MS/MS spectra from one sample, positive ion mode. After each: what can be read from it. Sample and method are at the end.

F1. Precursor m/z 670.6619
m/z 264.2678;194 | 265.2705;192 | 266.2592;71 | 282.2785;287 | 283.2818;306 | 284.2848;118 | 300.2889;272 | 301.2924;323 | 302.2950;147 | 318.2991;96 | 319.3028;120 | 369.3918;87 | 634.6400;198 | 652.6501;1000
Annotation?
Ion formula probably C42H86NO4+. The selected precursor is its M+2 isotope peak. RT 1506 s.

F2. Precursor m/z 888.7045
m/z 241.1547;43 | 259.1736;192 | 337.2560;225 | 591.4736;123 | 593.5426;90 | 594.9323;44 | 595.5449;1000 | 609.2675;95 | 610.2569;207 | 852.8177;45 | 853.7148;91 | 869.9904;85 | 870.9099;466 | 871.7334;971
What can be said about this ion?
Ion formula probably C57H94NO6+. Some main peaks are unassigned, so the spectrum may be mixed. RT 1507 s.

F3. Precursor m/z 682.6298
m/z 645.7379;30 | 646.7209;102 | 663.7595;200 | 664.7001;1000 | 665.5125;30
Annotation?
Ion formula probably C42H84NO5+. This scan alone may not settle the call. Some main peaks are unassigned, so the spectrum may be mixed. RT 1508 s.

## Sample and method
Source given for the study: soil microbial community
MS platform: LTQ Orbitrap Velos Pro
Treatment: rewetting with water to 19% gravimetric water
Time: 180 min after wet-up
Method: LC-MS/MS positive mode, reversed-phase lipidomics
Material: arid grassland soil
Study: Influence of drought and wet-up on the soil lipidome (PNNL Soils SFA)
Tags: soil lipidomics, drought, wet-up
Accession: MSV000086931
